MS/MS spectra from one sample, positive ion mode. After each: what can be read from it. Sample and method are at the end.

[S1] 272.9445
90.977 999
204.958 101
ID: Reads as inorganic or metal-containing ion. RT = 0.8 min

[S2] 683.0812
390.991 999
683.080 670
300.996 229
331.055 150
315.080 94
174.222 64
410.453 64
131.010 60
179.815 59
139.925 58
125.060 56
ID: Fragments with one fitting formula: 125.060 C7H9O2+. Formula candidates: C19H28N2O23P+, score 0.08. RT = 0.9 min

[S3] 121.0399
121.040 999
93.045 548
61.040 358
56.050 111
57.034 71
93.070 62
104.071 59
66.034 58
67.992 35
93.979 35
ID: Ion formula C6H5N2O+; adduct and structure open. RT = 1.3 min

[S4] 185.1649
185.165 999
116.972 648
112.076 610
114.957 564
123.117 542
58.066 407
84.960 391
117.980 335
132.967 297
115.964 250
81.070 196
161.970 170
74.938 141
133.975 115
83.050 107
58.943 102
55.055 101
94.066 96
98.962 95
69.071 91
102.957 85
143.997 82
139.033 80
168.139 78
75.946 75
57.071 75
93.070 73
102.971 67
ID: Ion formula C10H21N2O+; adduct and structure open. RT = 1.4 min

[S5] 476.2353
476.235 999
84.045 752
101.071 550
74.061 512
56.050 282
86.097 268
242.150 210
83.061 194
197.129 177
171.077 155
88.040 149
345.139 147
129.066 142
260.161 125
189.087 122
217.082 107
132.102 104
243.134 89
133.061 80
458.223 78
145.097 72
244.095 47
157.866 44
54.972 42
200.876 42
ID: Fragments with one fitting formula: 171.077 C7H11N2O3+, 145.097 C6H13N2O2+, 132.102 C6H14NO2+, 129.066 C5H9N2O2+, 101.071 C4H9N2O+, 88.040 C3H6NO2+, 86.097 C5H12N+, 84.045 C4H6NO+, 83.061 C4H7N2+, 74.061 C3H8NO+, 56.050 C3H6N+. Possible markers: 86.097 (leucine or isoleucine immonium), 84.045 (glutamate or glutamine fragment). RT = 4.6 min

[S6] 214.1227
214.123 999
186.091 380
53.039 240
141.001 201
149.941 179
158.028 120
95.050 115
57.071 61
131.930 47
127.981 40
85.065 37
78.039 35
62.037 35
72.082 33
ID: Ion formula C14H16NO+; adduct and structure open. RT = 5.4 min

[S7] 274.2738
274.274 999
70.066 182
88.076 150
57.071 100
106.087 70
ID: Ion formula C16H36NO2+; adduct and structure open. RT = 6.7 min.
Structure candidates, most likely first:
Palmitic acid, CCCCCCCCCCCCCCCC(=O)O as [M+NH4]+, p=30%
Lauryldiethanolamine, CCCCCCCCCCCCN(CCO)CCO as [M+H]+, p=18%
not listed, p=52%
Fragment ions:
57.071 C4H9+
70.066 C4H8N+
88.076 C4H10NO+
106.087 C4H12NO2+
274.274 C16H36NO2+ precursor

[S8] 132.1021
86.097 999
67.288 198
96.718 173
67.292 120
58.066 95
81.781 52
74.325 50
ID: C6H14NO2+; most likely C6H13NO2 as [M+H]+. No structure assigned. This scan alone may not settle the call. RT = 7.3 min.
Structure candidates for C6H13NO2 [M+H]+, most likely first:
Isoleucine, CCC(C)C(N)C(=O)O, p=43%
Leucine, CC(C)CC(N)C(=O)O, p=8%
Norleucine, CCCCC(N)C(=O)O, p=3%
not listed, p=46%
Fragment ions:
58.066 C3H8N+ (loss of C3H6O2)
86.097 C5H12N+ (loss of CH2O2)

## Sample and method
Mass spectrometer: Q Exactive
Preparation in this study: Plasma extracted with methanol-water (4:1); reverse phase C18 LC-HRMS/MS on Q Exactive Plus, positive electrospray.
Sample metadata: run type: pooled QC; method: C18 positive, Q Exactive Plus
Dataset: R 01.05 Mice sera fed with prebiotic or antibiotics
Tags: C57Bl/6, Mice, plasma
MassIVE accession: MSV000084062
